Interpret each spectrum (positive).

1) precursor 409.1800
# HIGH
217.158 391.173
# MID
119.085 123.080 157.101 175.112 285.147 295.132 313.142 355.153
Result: Fragments with one fitting formula: 157.101 C12H13+, 123.080 C8H11O+, 119.085 C9H11+. Retention time: 6.3 min.

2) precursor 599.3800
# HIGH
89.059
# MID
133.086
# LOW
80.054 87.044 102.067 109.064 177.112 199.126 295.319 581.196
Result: Fragments with one fitting formula: 133.086 C6H13O3+, 109.064 C7H9O+, 89.059 C4H9O2+, 87.044 C4H7O2+. Often a marker: 133.086 (polyethylene glycol unit), 89.059 (polyethylene glycol unit); isomers are possible. Retention time: 5.8 min.

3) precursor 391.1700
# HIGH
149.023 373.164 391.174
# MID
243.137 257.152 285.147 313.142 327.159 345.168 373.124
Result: No confident match or formula. Retention time: 6.1 min.

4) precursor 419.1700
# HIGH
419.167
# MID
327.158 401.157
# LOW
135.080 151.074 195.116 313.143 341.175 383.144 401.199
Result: Fragments with one fitting formula: 135.080 C9H11O+. Retention time: 6.2 min.

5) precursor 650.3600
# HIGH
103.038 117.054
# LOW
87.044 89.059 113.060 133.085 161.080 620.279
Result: Likely COC(=O)COCCOCCOCCOCCOCCOCCOCCOCCOCCOCCOCCOCC(=O)O (C27H52O16, [M+NH4]+). Retention time: 5.3 min.
Chance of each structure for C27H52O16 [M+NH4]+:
  COC(=O)COCCOCCOCCOCCOCCOCCOCCOCCOCCOCCOCCOCC(=O)O 0.70
  none of these 0.30
Peaks:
  87.044 C4H7O2+
  89.059 C4H9O2+
  103.038 C4H7O3+
  113.060 C6H9O2+
  117.054 C5H9O3+
  133.085 C6H13O3+
  161.080 C7H13O4+

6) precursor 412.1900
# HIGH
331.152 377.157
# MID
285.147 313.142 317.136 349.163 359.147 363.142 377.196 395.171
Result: Reads as metal adduct ion. Retention time: 6.1 min.

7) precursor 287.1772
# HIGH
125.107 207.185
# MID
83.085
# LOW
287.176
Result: Ranked ion formulas (unconfirmed): C14H27N2O2S+ (score 0.74, explains 91%). The first would be C14H26N2O2S as [M+H]+. Assuming C14H27N2O2S+: fragments: 207.185 C13H23N2+, 125.107 C7H13N2+, 83.085 C6H11+. Retention time: 6.1 min.

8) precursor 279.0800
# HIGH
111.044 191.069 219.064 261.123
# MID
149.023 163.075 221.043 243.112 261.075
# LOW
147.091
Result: Fragments with one fitting formula: 147.091 C9H11N2+, 111.044 C6H7O2+. Retention time: 3.1 min.

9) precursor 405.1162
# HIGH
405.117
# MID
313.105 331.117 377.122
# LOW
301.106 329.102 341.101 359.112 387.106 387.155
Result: Ion C20H21O9+, likely [M+H]+ of C20H20O9; structure open. Retention time: 3.5 min.
Chance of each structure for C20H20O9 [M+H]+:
  CC1=C2C(=CC34C5OC(=O)C23OC2OC(=O)C(O)C24C(C(C)(C)C)C5O)OC1=O 0.07
  Peniciphenalenin B, COC(=O)C1(O)OC(=O)C2=C3OC(C)C(C)(C)C3(O)C(=O)c3c(C)cc(O)c1c32 0.05
  none of these 0.88
Peaks:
  301.106 C17H17O5+
  313.105 C18H17O5+ (C2H4O4 lost)
  331.117 C18H19O6+ (C2H2O3 lost)
  341.101 C19H17O6+ (CH2O2 + H2O lost)
  359.112 C19H19O7+ (CH2O2 lost)
  377.122 C19H21O8+ (CO lost)
  387.106 C20H19O8+ (H2O lost)
  405.117 C20H21O9+ (precursor)

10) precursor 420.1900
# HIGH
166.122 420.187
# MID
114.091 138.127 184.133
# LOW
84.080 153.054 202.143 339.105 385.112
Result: Ranked ion formulas (unconfirmed): C24H26N3O4+ (score 0.66, explains 76%). The first would be C24H25N3O4 as [M+H]+. Assuming C24H26N3O4+: peaks explained: 184.133 C10H18NO2+, 166.122 C10H16NO+, 153.054 C8H9O3+, 138.127 C9H16N+, 114.091 C6H12NO+, 84.080 C5H10N+. Retention time: 3.2 min.

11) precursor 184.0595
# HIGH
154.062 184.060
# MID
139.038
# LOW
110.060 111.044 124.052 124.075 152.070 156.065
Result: Best ion formula, uncertain: C8H10NO4+. Retention time: 3.6 min.

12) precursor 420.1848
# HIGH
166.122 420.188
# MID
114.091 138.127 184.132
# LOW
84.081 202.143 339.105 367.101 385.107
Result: Fragments with one fitting formula: 166.122 C10H16NO+, 138.127 C9H16N+, 114.091 C6H12NO+. Retention time: 3.3 min.

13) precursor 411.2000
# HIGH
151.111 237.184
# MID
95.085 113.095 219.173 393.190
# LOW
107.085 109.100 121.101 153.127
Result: Best ion formula, uncertain: C21H31O8+. Another ion of the same compound would help confirm this. Retention time: 6.4 min.
Peaks:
  95.085 C7H11+
  107.085 C8H11+
  109.100 C8H13+
  113.095 C7H13O+
  121.101 C9H13+
  151.111 C10H15O+
  153.127 C10H17O+
  219.173 C15H23O+
  237.184 C15H25O2+
  393.190 C21H29O7+ (H2O lost)

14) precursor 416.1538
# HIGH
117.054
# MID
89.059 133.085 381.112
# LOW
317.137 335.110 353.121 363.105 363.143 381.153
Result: Ion C18H26NO10+, likely [M+NH4]+ of C18H22O10; structure open. Retention time: 4.3 min.
Peaks:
  89.059 C4H9O2+
  117.054 C5H9O3+
  133.085 C6H13O3+
  335.110 C17H19O7+ (CH7NO3 lost)
  353.121 C17H21O8+ (CH5NO2 lost)
  363.105 C18H19O8+ (2 H2O + NH3 lost)

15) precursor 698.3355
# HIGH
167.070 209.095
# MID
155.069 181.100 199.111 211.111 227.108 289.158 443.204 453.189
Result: Fragments with one fitting formula: 155.069 C8H11O3+. Retention time: 6.5 min.

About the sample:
Source given for the study: environmental samples
Instrument: Q Exactive
This injection: material: soil dissolved organic matter; extract: solid phase extraction (PPL), methanol; setting: Amazon rain-forest soil; method: C18 reverse phase, positive mode, Q Exactive
Dataset: Soil DOM
